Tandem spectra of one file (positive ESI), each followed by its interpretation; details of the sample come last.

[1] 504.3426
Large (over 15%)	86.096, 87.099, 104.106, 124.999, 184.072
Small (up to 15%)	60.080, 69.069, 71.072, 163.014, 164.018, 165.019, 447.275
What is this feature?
Ion formula probably C26H51NO6P+. Likely class: Glycerophospholipids. tR 797 s.
Peaks: 60.080 C3H10N+; 69.069 C5H9+; 86.096 C5H12N+; 104.106 C5H14NO+; 124.999 C2H6O4P+; 163.014 C5H8O4P+; 184.072 C5H15NO4P+

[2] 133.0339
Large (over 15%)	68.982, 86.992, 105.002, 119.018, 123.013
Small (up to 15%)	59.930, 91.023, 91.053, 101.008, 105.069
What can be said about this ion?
Probably not a sample metabolite as such: magnesium adduct ion, MgC3H9O4+. tR 801 s.

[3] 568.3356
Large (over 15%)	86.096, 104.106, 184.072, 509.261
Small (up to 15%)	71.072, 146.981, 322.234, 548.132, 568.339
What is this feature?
Likely formula C28H52NO7P ([M+Na]+, ion C28H52NNaO7P+). tR 796 s.
Peaks: 86.096 C5H12N+; 104.106 C5H14NO+; 146.981 C2H5NaO4P+; 322.234 C17H33NNaO3+; 509.261 C25H43NaO7P+ (C3H9N lost); 568.339 C28H52NNaO7P+ (precursor)

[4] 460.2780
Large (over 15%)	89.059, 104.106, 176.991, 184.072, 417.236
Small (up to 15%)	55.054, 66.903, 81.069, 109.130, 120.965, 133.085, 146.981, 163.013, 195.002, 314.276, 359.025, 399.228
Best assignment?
Composition C21H44NNaO6P+; not identified further. tR 804 s.

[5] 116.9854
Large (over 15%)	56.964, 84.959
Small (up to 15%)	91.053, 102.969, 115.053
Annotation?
Reads as inorganic or metal-containing ion. tR 813 s.

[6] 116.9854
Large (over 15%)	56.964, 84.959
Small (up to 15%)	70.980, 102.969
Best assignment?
Reads as inorganic or metal-containing ion. tR 800 s.

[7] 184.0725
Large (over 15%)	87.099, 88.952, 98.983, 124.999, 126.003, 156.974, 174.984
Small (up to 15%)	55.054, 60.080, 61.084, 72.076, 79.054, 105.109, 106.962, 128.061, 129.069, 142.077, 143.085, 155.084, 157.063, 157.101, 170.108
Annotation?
Composition C5H15NO4P+; not identified further. May be an in-source fragment. Some main peaks are unassigned, so the spectrum may be mixed. tR 795 s.

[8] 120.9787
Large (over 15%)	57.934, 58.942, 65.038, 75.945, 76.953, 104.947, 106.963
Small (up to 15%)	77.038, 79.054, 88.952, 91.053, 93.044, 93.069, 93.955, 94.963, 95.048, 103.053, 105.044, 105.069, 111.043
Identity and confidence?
Reads as inorganic or metal-containing ion. tR 790 s.

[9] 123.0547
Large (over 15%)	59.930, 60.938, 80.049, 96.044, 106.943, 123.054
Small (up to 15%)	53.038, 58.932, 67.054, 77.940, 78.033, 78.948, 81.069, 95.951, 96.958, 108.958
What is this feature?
C6H6N2O, seen as [M+H]+; assigned to Nicotinamide, NC(=O)c1cccnc1. tR 801 s.

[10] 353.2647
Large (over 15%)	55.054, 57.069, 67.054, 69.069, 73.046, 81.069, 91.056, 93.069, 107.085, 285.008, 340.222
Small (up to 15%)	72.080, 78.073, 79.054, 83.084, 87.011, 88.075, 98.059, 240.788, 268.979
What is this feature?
Reads as siloxane background ion. A better scan would help confirm this. tR 810 s.

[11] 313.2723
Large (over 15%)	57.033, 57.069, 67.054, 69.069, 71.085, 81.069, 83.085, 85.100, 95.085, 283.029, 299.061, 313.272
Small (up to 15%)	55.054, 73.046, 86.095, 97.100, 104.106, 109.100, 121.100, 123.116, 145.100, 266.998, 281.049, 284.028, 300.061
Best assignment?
Tentatively the lipid MG 16:0 (C19H38O4, [M+H-H2O]+). tR 799 s.
Peaks: 55.054 C4H7+; 57.033 C3H5O+; 57.069 C4H9+; 67.054 C5H7+; 69.069 C5H9+; 71.085 C5H11+; 81.069 C6H9+; 83.085 C6H11+; 85.100 C6H13+; 95.085 C7H11+; 97.100 C7H13+; 109.100 C8H13+; 121.100 C9H13+ (C10H24O3 lost); 123.116 C9H15+ (C10H22O3 lost); 145.100 C11H13+ (C8H24O3 lost); 313.272 C19H37O3+ (precursor)

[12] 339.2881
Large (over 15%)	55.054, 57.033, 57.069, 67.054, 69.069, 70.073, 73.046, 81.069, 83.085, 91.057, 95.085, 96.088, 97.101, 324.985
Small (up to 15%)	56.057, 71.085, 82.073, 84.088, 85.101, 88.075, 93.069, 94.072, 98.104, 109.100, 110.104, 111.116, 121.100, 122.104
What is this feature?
Composition C21H39O3+; not identified further. Likely class: Glycerolipids. tR 800 s.
Peaks: 55.054 C4H7+; 57.033 C3H5O+; 57.069 C4H9+; 67.054 C5H7+; 69.069 C5H9+; 71.085 C5H11+; 81.069 C6H9+; 83.085 C6H11+; 85.101 C6H13+; 93.069 C7H9+; 95.085 C7H11+; 97.101 C7H13+; 109.100 C8H13+; 111.116 C8H15+; 121.100 C9H13+

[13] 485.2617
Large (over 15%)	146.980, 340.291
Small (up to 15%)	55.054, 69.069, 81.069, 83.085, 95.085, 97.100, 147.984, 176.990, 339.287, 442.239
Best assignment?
Ion formula probably C23H43NaO7P+. tR 799 s.
Candidates for C23H43O7P [M+Na]+, with the chance of each: 12% CCCCCCCCC=CCCCCCCCC(=O)OCC(O)COP1(=O)OCCO1 (in silico); 88% none of these
Peaks: 55.054 C4H7+; 69.069 C5H9+; 81.069 C6H9+; 83.085 C6H11+; 95.085 C7H11+; 97.100 C7H13+; 146.980 C2H5NaO4P+; 339.287 C21H39O3+ (C2H4NaO4P lost)

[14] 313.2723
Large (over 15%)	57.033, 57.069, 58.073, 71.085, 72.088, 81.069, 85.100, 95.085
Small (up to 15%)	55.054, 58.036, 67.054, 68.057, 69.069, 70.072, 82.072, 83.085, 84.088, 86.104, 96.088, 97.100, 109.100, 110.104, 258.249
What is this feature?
Tentatively the lipid MG 16:0 (C19H38O4, [M+H-H2O]+). tR 810 s.
Peaks: 55.054 C4H7+; 57.033 C3H5O+; 57.069 C4H9+; 67.054 C5H7+; 69.069 C5H9+; 71.085 C5H11+; 81.069 C6H9+; 83.085 C6H11+; 85.100 C6H13+; 95.085 C7H11+; 97.100 C7H13+; 109.100 C8H13+

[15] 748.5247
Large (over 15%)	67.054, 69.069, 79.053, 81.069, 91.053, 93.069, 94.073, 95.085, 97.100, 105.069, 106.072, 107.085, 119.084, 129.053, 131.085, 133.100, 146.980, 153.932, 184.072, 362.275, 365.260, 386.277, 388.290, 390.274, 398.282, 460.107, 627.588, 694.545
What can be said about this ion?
Ion formula probably C43H75NO7P+. Likely class: Glycerophospholipids. tR 809 s.
Peaks: 67.054 C5H7+; 69.069 C5H9+; 79.053 C6H7+; 81.069 C6H9+; 91.053 C7H7+; 93.069 C7H9+; 95.085 C7H11+; 97.100 C7H13+; 105.069 C8H9+; 107.085 C8H11+; 119.084 C9H11+; 129.053 C6H9O3+; 131.085 C10H11+; 133.100 C10H13+; 184.072 C5H15NO4P+; 390.274 C20H41NO4P+; 398.282 C29H36N+

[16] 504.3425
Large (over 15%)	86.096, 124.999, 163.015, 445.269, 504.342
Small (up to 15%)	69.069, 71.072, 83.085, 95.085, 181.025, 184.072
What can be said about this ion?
Ion formula probably C26H51NO6P+. Likely class: Glycerophospholipids. tR 796 s.
Peaks: 69.069 C5H9+; 83.085 C6H11+; 86.096 C5H12N+; 95.085 C7H11+; 124.999 C2H6O4P+; 163.015 C5H8O4P+; 181.025 C5H10O5P+; 184.072 C5H15NO4P+; 445.269 C23H42O6P+ (C3H9N lost); 504.342 C26H51NO6P+ (precursor)

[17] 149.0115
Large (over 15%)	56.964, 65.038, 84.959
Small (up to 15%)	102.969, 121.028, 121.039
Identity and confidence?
Probably not a sample metabolite as such: calcium adduct ion, CaC3H9O4+. A better scan would help confirm this. tR 802 s.

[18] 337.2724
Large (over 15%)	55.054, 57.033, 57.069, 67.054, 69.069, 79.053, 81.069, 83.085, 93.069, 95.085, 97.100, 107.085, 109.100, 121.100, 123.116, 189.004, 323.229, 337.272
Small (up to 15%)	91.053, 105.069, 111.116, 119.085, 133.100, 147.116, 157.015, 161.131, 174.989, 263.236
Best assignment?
Tentatively the lipid MG 18:2 (C21H38O4, [M+H-H2O]+). tR 800 s.
Peaks: 55.054 C4H7+; 57.033 C3H5O+; 57.069 C4H9+; 67.054 C5H7+; 69.069 C5H9+; 79.053 C6H7+; 81.069 C6H9+; 83.085 C6H11+; 91.053 C7H7+; 93.069 C7H9+; 95.085 C7H11+; 97.100 C7H13+; 105.069 C8H9+; 107.085 C8H11+; 109.100 C8H13+; 111.116 C8H15+; 119.085 C9H11+; 121.100 C9H13+; 123.116 C9H15+; 133.100 C10H13+; 147.116 C11H15+ (C10H22O3 lost); 161.131 C12H17+ (C9H20O3 lost); 263.236 C18H31O+ (C3H6O2 lost); 337.272 C21H37O3+ (precursor)

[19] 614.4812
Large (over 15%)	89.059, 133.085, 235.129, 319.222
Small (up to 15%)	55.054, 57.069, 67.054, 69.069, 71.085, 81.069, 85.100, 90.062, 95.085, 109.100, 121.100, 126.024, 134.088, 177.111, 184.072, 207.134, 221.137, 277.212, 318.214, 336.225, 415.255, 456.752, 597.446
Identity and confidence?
Likely formula C31H64O10 ([M+NH4]+, ion C31H68NO10+). Likely class: Organooxygen compounds. tR 806 s.
Candidates for C31H64O10 [M+NH4]+, with the chance of each: 22% CCCCCCCCCCCCCOCCOCCOCCOCCOCCOCCOCCOCCOCCO; 78% none of these
Peaks: 55.054 C4H7+; 57.069 C4H9+; 67.054 C5H7+; 69.069 C5H9+; 71.085 C5H11+; 81.069 C6H9+; 85.100 C6H13+; 89.059 C4H9O2+; 95.085 C7H11+; 109.100 C8H13+; 121.100 C9H13+; 133.085 C6H13O3+; 177.111 C8H17O4+; 221.137 C10H21O5+

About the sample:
Organism or sample type: Homo sapiens
Mass spectrometer: Orbitrap Fusion Lumos
Group: suite 1 material A
Method: C18 HSS T3, positive mode
Material: plasma (NIST RM 8231 suite)
Extract: cold ethanol protein precipitation
Study: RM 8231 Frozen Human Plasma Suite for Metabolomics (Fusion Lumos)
